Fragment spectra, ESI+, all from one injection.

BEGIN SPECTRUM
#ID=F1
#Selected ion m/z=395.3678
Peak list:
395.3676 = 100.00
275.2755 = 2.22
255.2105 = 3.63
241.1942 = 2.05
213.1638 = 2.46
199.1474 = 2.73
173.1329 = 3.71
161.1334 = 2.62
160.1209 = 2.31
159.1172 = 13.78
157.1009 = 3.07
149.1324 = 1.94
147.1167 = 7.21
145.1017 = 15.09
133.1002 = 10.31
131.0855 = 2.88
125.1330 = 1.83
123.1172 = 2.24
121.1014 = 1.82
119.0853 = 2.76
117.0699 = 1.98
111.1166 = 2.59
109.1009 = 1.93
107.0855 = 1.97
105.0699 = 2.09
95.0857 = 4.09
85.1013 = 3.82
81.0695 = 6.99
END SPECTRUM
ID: Tentative composition C29H47+. Likely class: Steroids and steroid derivatives. Confidence 0.88. RT 8.3 min.
Possible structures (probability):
Ikshusterol, CCC(CCC(C)C1CCC2C3C(O)C=C4CC(O)CCC4(C)C3CCC12C)C(C)C as [M+H-2H2O]+: 0.19
Stigmast-4-ene-3,6-diol, CCC(CCC(C)C1CCC2C3CC(O)C4=CC(O)CCC4(C)C3CCC12C)C(C)C as [M+H-2H2O]+: 0.04
CCC(CCC(C)C1CCC2C3C=CC4=CC=CCC4(C)C3CCC12C)C(C)C as [M+H]+: 0.04
none of these: 0.73
Peak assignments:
81.0695 C6H9+
85.1013 C6H13+
95.0857 C7H11+
105.0699 C8H9+
107.0855 C8H11+
109.1009 C8H13+
111.1166 C8H15+
117.0699 C9H9+
119.0853 C9H11+
121.1014 C9H13+
123.1172 C9H15+
125.1330 C9H17+
131.0855 C10H11+
133.1002 C10H13+
145.1017 C11H13+
147.1167 C11H15+
149.1324 C11H17+
157.1009 C12H13+
159.1172 C12H15+
173.1329 C13H17+
199.1474 C15H19+ loss of C14H28
213.1638 C16H21+ loss of C13H26
241.1942 C18H25+ loss of C11H22
255.2105 C19H27+ loss of C10H20
395.3676 C29H47+ precursor

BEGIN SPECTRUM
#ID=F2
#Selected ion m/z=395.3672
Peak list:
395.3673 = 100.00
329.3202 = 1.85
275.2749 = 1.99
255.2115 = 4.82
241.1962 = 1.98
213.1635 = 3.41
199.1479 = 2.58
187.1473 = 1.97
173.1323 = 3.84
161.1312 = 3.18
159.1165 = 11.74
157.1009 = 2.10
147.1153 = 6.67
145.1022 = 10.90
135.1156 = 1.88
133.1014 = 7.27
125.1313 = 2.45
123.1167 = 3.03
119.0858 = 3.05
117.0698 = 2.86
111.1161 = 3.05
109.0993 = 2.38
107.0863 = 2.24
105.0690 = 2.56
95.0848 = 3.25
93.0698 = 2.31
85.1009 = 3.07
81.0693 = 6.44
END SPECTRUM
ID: Tentative composition C29H47+. Confidence 0.88. RT 8.4 min.
Possible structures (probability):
Ikshusterol, CCC(CCC(C)C1CCC2C3C(O)C=C4CC(O)CCC4(C)C3CCC12C)C(C)C as [M+H-2H2O]+: 0.19
Stigmast-4-ene-3,6-diol, CCC(CCC(C)C1CCC2C3CC(O)C4=CC(O)CCC4(C)C3CCC12C)C(C)C as [M+H-2H2O]+: 0.04
CCC(CCC(C)C1CCC2C3C=CC4=CC=CCC4(C)C3CCC12C)C(C)C as [M+H]+: 0.04
none of these: 0.73
Peak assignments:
81.0693 C6H9+
85.1009 C6H13+
93.0698 C7H9+
95.0848 C7H11+
105.0690 C8H9+
107.0863 C8H11+
111.1161 C8H15+
117.0698 C9H9+
119.0858 C9H11+
123.1167 C9H15+
125.1313 C9H17+
133.1014 C10H13+
157.1009 C12H13+
159.1165 C12H15+
173.1323 C13H17+
187.1473 C14H19+
199.1479 C15H19+ loss of C14H28
213.1635 C16H21+ loss of C13H26
255.2115 C19H27+ loss of C10H20
329.3202 C24H41+ loss of C5H6
395.3673 C29H47+ precursor

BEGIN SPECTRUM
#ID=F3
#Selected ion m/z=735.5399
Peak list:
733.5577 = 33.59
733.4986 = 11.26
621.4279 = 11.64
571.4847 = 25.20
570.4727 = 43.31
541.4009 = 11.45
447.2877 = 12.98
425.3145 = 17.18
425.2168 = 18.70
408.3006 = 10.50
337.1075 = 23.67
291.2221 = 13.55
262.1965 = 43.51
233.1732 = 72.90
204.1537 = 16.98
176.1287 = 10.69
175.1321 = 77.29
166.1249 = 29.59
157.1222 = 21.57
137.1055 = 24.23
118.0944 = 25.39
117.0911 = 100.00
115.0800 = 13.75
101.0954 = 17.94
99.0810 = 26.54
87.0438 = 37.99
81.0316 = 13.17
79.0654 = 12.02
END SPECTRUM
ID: Fragments with one fitting formula: 157.1222 C9H17O2+, 117.0911 C6H13O2+, 99.0810 C6H11O+, 87.0438 C4H7O2+. RT 8.4 min.

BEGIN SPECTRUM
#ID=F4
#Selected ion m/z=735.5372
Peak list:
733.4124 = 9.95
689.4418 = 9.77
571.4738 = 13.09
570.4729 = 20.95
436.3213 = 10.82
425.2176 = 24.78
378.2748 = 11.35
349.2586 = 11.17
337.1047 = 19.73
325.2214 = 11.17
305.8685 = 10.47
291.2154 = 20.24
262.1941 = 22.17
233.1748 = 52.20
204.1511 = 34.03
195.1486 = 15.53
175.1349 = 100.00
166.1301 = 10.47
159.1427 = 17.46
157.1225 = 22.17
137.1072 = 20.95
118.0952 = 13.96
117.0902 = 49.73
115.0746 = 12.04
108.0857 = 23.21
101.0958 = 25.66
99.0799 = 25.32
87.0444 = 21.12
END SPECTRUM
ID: Fragments with one fitting formula: 157.1225 C9H17O2+, 137.1072 C8H13N2+, 87.0444 C4H7O2+. RT 8.4 min.

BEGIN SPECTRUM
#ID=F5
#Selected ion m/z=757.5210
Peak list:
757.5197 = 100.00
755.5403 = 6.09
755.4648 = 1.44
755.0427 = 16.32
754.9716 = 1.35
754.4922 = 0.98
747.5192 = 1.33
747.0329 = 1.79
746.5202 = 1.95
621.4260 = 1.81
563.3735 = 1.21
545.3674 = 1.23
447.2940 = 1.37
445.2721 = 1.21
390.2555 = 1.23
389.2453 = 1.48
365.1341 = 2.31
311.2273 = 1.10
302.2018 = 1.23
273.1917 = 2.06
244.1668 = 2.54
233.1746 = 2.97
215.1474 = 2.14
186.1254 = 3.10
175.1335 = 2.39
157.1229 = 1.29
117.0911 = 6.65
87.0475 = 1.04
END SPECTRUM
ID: Fragments with one fitting formula: 157.1229 C9H17O2+, 117.0911 C6H13O2+. RT 8.3 min.

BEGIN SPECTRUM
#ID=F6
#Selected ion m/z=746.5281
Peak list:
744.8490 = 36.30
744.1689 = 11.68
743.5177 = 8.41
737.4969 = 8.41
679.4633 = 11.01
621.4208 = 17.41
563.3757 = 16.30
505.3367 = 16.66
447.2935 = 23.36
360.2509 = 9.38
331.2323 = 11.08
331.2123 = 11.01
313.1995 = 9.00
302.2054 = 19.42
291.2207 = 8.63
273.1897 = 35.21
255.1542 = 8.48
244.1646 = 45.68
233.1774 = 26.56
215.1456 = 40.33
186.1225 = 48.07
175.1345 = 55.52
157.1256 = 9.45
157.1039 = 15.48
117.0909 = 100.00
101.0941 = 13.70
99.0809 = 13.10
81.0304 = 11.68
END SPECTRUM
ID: Fragments with one fitting formula: 117.0909 C6H13O2+, 99.0809 C6H11O+. RT 8.4 min.

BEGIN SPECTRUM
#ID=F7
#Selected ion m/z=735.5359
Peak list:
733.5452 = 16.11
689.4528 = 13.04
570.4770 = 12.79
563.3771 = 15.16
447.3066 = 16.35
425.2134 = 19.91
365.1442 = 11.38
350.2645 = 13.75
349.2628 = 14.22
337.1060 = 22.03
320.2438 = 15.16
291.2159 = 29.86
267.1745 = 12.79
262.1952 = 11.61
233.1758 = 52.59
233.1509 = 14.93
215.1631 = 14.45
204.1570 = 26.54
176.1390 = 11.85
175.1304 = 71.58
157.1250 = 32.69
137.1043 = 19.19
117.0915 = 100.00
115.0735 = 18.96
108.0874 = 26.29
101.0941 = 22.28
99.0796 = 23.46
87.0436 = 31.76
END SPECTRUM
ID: Fragments with one fitting formula: 117.0915 C6H13O2+, 87.0436 C4H7O2+. RT 8.4 min.

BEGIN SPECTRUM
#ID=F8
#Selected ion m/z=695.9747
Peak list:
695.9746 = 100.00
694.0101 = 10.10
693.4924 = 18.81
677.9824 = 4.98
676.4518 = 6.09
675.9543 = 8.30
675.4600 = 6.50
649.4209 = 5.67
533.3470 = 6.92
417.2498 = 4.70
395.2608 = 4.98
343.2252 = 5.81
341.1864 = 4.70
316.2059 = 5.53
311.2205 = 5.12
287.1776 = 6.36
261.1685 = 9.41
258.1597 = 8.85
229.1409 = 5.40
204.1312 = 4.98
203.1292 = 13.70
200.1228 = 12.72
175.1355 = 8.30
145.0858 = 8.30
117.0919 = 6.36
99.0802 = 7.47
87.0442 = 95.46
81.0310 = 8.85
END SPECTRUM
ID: Fragments with one fitting formula: 145.0858 C7H13O3+, 87.0442 C4H7O2+. RT 8.4 min.

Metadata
Sample origin: Homo sapiens
MS platform: maXis
Material: feces
Study: Danone fermentation study
Keywords: fecal, fermentation, fermented foods
MassIVE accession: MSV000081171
